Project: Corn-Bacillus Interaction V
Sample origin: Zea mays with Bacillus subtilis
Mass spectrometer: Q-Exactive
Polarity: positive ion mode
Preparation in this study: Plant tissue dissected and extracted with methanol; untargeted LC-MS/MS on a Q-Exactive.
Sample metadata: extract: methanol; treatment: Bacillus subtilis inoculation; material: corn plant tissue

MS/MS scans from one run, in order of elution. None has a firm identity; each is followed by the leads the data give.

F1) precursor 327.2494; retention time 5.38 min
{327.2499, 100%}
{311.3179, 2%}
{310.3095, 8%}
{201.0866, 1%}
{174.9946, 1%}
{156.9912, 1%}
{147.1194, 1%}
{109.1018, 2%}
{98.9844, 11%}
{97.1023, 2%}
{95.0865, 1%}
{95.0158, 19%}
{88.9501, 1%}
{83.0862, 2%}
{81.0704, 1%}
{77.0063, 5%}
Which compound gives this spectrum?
Ion formula probably C17H36NaO4+. Another ion of the same compound would help confirm this.

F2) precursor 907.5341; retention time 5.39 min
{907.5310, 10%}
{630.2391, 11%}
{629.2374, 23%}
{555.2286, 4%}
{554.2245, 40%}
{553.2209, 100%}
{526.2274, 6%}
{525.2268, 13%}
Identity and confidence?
Ion formula probably C55H72N4NaO6+. Estimated probability 0.51.
Candidates for C55H72N4O6 [M+Na]+, with the chance of each: Pheophytin-b, C=Cc1c(C)c2cc3nc(c4c5[nH]c(cc6nc(cc1[nH]2)C(C=O)=C6CC)c(C)c5C(=O)C4C(=O)OC)C(CCC(=O)OCC=C(C)CCCC(C)CCCC(C)CCCC(C)C)C3C: 0.13; none of these: 0.87

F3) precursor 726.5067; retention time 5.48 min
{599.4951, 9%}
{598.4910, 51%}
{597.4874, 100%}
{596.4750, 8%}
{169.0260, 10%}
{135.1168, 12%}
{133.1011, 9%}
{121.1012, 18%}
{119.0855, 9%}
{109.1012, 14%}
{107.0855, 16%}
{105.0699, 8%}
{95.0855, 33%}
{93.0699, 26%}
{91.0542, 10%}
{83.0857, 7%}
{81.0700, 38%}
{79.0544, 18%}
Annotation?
[M+NH4]+ of C40H69O8P; a weak lead is CCC=CCC=CCC=CCCCCCCCC(=O)OC(COC(=O)CCCCCCCC=CCC=CCCCCC)COP(=O)(O)OC or something close to it. Likely class: Glycerophospholipids. Estimated probability 0.65.
Candidates for C40H69O8P [M+NH4]+, with the chance of each: CCC=CCC=CCC=CCCCCCCCC(=O)OC(COC(=O)CCCCCCCC=CCC=CCCCCC)COP(=O)(O)OC: 0.65; CCC=CCC=CCC=CCCCCCCCCCC(=O)OC(COC(=O)CCCCCCCC=CCC=CCCC)COP(=O)(O)OC: 0.04; none of these: 0.31
Peak formulas, by exact mass: m/z 79.0544 C6H7+; m/z 81.0700 C6H9+; m/z 83.0857 C6H11+; m/z 91.0542 C7H7+; m/z 93.0699 C7H9+; m/z 95.0855 C7H11+; m/z 105.0699 C8H9+; m/z 107.0855 C8H11+; m/z 109.1012 C8H13+; m/z 119.0855 C9H11+; m/z 121.1012 C9H13+; m/z 133.1011 C10H13+; m/z 135.1168 C10H15+; m/z 169.0260 C4H10O5P+

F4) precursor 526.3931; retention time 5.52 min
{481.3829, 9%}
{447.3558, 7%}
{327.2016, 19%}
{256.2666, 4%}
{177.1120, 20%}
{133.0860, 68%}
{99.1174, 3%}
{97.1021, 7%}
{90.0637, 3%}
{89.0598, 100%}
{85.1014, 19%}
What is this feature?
Ion formula probably C26H56NO9+. This scan alone may not settle the call. Estimated probability 0.73.
Peak formulas, by exact mass: m/z 85.1014 C6H13+; m/z 89.0598 C4H9O2+; m/z 97.1021 C7H13+; m/z 133.0860 C6H13O3+; m/z 177.1120 C8H17O4+; m/z 327.2016 C14H31O8+

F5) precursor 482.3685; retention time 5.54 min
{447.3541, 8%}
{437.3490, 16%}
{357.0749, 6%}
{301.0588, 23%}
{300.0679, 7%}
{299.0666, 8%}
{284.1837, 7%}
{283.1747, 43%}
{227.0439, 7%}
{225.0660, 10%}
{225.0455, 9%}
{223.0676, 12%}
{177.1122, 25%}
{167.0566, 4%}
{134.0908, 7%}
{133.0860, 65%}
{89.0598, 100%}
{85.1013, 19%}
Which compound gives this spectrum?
C24H52NO8+; most likely C24H48O8 as [M+NH4]+. No structure assigned. Likely class: Carboxylic acids and derivatives. Estimated probability 0.82.
Peak formulas, by exact mass: m/z 85.1013 C6H13+; m/z 89.0598 C4H9O2+; m/z 133.0860 C6H13O3+; m/z 177.1122 C8H17O4+; m/z 283.1747 C12H27O7+; m/z 437.3490 C23H49O7+ loss of CH3NO

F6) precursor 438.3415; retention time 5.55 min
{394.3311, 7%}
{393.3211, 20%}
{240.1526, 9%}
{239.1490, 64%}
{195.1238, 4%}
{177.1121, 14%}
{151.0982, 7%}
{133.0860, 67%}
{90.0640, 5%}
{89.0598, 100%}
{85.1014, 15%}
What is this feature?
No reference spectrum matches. Candidate ion formulas, none certain: C22H48NO7+ (75% of fragment height). If right, neutral C22H44O7, [M+NH4]+. Assuming C22H48NO7+: peaks explained: 393.3211 C21H45O6+, 239.1490 C10H23O6+, 177.1121 C8H17O4+, 133.0860 C6H13O3+, 89.0598 C4H9O2+, 85.1014 C6H13+. Mass differences fit CH3NO to 393.3211.

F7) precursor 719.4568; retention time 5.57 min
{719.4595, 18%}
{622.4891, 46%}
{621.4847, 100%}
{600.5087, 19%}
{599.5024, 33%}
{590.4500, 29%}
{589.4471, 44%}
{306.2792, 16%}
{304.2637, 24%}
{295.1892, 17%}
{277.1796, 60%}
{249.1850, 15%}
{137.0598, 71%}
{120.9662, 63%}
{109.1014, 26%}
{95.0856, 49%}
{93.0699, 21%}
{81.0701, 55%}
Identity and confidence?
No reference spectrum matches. No formula scored well. Small ions: 109.1014 C8H13+, 95.0856 C7H11+, 93.0699 C7H9+, 81.0701 C6H9+.

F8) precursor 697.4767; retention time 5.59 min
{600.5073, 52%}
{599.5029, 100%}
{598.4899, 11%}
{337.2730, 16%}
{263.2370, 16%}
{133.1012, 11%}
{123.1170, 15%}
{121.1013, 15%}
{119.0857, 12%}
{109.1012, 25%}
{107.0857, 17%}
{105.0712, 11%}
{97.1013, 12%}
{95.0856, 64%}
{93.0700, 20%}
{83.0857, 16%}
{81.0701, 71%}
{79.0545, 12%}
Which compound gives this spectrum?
A weak lead: PA 36:4, C39H69O8P, [M+H]+. Estimated probability 0.57.
Peak formulas, by exact mass: m/z 79.0545 C6H7+; m/z 81.0701 C6H9+; m/z 83.0857 C6H11+; m/z 93.0700 C7H9+; m/z 95.0856 C7H11+; m/z 97.1013 C7H13+; m/z 107.0857 C8H11+; m/z 109.1012 C8H13+; m/z 119.0857 C9H11+; m/z 121.1013 C9H13+; m/z 123.1170 C9H15+; m/z 133.1012 C10H13+; m/z 263.2370 C18H31O+; m/z 337.2730 C21H37O3+; m/z 599.5029 C39H67O4+ loss of H3PO4
